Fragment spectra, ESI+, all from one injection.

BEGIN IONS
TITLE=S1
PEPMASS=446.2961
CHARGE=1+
59.0488 22 C3H7O+
84.0800 7
87.0433 9 C4H7O2+
89.0591 71 C4H9O2+
101.0589 4 C5H9O2+
103.0748 100 C5H11O2+
107.0692 7 C4H11O3+
115.0743 7 C6H11O2+
128.0694 5
133.0854 79 C6H13O3+
147.1010 48 C7H15O3+
177.1115 17 C8H17O4+
213.9794 7
221.1380 4 C10H21O5+
255.9904 72
256.0138 25
354.7129 4
END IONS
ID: [M+NH4]+ of C19H40O10; best candidate, uncertain: nonaethylene glycol monomethyl ether, COCCOCCOCCOCCOCCOCCOCCOCCOCCO. Class: Organooxygen compounds. (p = 0.63). Eluted at 4.1 min.
Ranked candidates for C19H40O10 [M+NH4]+: nonaethylene glycol monomethyl ether, COCCOCCOCCOCCOCCOCCOCCOCCOCCO: 0.63 | other: 0.37

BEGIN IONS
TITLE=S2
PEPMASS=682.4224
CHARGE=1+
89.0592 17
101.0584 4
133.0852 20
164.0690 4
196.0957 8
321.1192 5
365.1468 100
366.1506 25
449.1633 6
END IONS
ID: Ion formula probably C29H64NO16+. A better scan would help confirm this. Eluted at 4.1 min.

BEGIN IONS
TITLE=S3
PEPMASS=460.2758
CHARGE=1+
87.0435 7 C4H7O2+
89.0591 24 C4H9O2+
117.0540 100 C5H9O3+
133.0853 28 C6H13O3+
161.0801 11 C7H13O4+
177.1113 6 C8H17O4+
END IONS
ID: [M+NH4]+ of C19H38O11, probably COC(=O)COCCOCCOCCOCCOCCOCCOCCOCCO. Class: Carboxylic acids and derivatives. (p = 0.74). Eluted at 4.1 min.
Ranked candidates for C19H38O11 [M+NH4]+: COC(=O)COCCOCCOCCOCCOCCOCCOCCOCCO: 0.74 | O=C(O)CCOCCOCCOCCOCCOCCOCCOCCOCCO: 0.05 | other: 0.21

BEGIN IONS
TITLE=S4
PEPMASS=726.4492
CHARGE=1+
87.0434 12 C4H7O2+
89.0590 81 C4H9O2+
101.0591 12 C5H9O2+
107.0695 6 C4H11O3+
131.0694 5 C6H11O3+
133.0852 100 C6H13O3+
145.0851 11 C7H13O3+
177.1113 25 C8H17O4+
END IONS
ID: Ion C31H68NO17+, likely [M+NH4]+ of C31H64O17; structure open. Class: Glycerolipids. (p = 0.81). Eluted at 4.2 min.
Ranked candidates for C31H64O17 [M+NH4]+: OCCOCCOCCOCCOCCOCCOCCOCC(O)COCCOCCOCCOCCOCCOCCOCCO (in silico): 0.07 | OCCOCCOCCOCCOCCOCCOCCOCCOCC(O)COCCOCCOCCOCCOCCOCCO (in silico): 0.03 | other: 0.90

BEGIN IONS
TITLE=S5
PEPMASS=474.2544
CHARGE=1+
59.0488 16 C3H7O+
87.0436 7 C4H7O2+
89.0592 38 C4H9O2+
90.0624 5
103.0385 44 C4H7O3+
103.0748 42 C5H11O2+
104.0782 6
115.0859 4
117.0541 100 C5H9O3+
133.0854 29 C6H13O3+
134.0887 5
147.0646 7 C6H11O4+
147.1010 11 C7H15O3+
161.0804 14 C7H13O4+
317.1126 7
331.1283 8
411.1910 4
438.2001 4
END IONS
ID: [M+NH4]+ of C19H36O12; best candidate, uncertain: COC(=O)COCCOCCOCCOCCOCCOCCOCCOCC(=O)O. Class: Carboxylic acids and derivatives. (p = 0.69). Eluted at 4.2 min.
Ranked candidates for C19H36O12 [M+NH4]+: COC(=O)COCCOCCOCCOCCOCCOCCOCCOCC(=O)O: 0.69 | other: 0.31

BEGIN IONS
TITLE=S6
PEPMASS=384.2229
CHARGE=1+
117.0539 100 C5H9O3+
118.0572 7
161.0800 11 C7H13O4+
END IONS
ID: [M+NH4]+ of C16H30O9; best candidate, uncertain: CCOC(=O)CCOCCOCCOCCOCCOCC(=O)OC. (p = 0.66). Eluted at 4.3 min.
Ranked candidates for C16H30O9 [M+NH4]+: CCOC(=O)CCOCCOCCOCCOCCOCC(=O)OC: 0.66 | other: 0.34

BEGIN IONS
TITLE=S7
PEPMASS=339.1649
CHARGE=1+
59.0486 6 C3H7O+
115.0748 4 C6H11O2+
117.0540 100 C5H9O3+
195.1113 5
196.1160 8
289.1533 7
307.1642 7
321.1461 9
339.1646 18 C14H27O9+ (precursor)
END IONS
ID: Ion C14H27O9+, likely [M+H]+ of C14H26O9; structure open. (p = 0.70). Eluted at 4.3 min.
Ranked candidates for C14H26O9 [M+H]+: COC(=O)COCCOCCOCCOCCOCC(=O)OC: 0.34 | O=C(O)CCOCCOCCOCCOCCOCCC(=O)O: 0.27 | other: 0.39

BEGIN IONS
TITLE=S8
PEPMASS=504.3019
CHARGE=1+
87.0435 9 C4H7O2+
89.0592 29 C4H9O2+
117.0540 100 C5H9O3+
133.0853 30 C6H13O3+
161.0805 12 C7H13O4+
177.1115 6 C8H17O4+
END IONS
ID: [M+NH4]+ of C21H42O12, probably COC(=O)COCCOCCOCCOCCOCCOCCOCCOCCOCCO. Class: Carboxylic acids and derivatives. (p = 0.79). Eluted at 4.3 min.
Ranked candidates for C21H42O12 [M+NH4]+: COC(=O)COCCOCCOCCOCCOCCOCCOCCOCCOCCO: 0.79 | other: 0.21

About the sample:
Source given for the study: environmental samples
Mass spectrometer: LTQ Orbitrap Elite
Preparation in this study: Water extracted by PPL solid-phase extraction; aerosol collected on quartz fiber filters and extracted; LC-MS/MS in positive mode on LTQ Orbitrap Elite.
Latitude and longitude as deposited: 32.55 N, 117.08 W
Method: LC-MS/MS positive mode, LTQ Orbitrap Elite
Site: Tijuana River
Material: seawater or river water
Extract: PPL solid-phase extraction
Setting: river water (Tijuana River)
Title: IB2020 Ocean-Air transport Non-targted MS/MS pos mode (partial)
